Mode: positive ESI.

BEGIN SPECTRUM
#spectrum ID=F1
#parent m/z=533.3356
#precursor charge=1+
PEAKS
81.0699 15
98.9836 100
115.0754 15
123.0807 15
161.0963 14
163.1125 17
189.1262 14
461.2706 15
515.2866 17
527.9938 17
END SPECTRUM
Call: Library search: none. Formula: undetermined. Small ions: 81.0699 C6H9+. RT 8.2 min.

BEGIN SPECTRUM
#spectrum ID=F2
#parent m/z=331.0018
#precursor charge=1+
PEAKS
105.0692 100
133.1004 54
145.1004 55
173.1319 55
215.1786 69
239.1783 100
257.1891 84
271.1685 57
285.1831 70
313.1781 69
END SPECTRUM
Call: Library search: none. Formula: undetermined. Small ions: 105.0692 C8H9+. RT 8.2 min.

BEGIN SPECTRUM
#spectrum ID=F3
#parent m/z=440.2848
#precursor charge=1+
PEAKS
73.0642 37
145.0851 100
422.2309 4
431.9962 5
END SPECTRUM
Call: Likely formula C20H38O9 ([M+NH4]+, ion C20H42NO9+). Estimated probability 0.77. RT 8.4 min.
Peaks:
- 73.0642 C4H9O+
- 145.0851 C7H13O3+

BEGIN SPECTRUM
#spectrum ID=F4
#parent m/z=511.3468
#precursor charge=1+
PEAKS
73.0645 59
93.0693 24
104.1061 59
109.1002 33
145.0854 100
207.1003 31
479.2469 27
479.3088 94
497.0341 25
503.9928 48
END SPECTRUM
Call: Composition C25H51O10+; not identified further. This scan alone may not settle the call. RT 8.4 min.

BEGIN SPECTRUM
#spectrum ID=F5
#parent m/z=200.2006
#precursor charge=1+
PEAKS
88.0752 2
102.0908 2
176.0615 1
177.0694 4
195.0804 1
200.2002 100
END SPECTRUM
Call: Likely formula C12H25NO ([M+H]+, ion C12H26NO+). RT 9.1 min.

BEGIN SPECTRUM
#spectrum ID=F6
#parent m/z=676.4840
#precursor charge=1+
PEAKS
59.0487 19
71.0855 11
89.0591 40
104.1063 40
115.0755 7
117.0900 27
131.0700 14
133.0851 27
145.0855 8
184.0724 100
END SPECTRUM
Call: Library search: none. Formula: undetermined. Small ions: 145.0855 C7H13O3+, 133.0851 C6H13O3+, 131.0700 C6H11O3+, 117.0900 C6H13O2+, 104.1063 C5H14NO+, 89.0591 C4H9O2+, 71.0855 C5H11+, 59.0487 C3H7O+. Often a marker: 133.0851 (polyethylene glycol unit), 104.1063 (choline), 89.0591 (polyethylene glycol unit); isomers are possible. RT 8.7 min.

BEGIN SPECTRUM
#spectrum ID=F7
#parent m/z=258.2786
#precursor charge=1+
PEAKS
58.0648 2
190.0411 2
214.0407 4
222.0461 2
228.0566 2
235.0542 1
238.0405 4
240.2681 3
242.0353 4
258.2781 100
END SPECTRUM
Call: Ion formula probably C16H36NO+. RT 8.9 min.

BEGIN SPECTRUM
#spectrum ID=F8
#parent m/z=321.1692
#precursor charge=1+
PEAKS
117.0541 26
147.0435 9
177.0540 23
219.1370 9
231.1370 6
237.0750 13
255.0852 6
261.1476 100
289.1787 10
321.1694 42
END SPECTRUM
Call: Likely formula C18H24O5 ([M+H]+, ion C18H25O5+). Estimated probability 0.86. RT 8.9 min.
Peaks:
- 117.0541 C5H9O3+
- 147.0435 C9H7O2+
- 177.0540 C10H9O3+
- 219.1370 C14H19O2+
- 231.1370 C15H19O2+ (C3H6O3 lost)
- 237.0750 C12H13O5+ (C6H12 lost)
- 261.1476 C16H21O3+ (C2H4O2 lost)
- 321.1694 C18H25O5+ (precursor)

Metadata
Source given for the study: environmental samples
Acquired on: LTQ Orbitrap Elite
Run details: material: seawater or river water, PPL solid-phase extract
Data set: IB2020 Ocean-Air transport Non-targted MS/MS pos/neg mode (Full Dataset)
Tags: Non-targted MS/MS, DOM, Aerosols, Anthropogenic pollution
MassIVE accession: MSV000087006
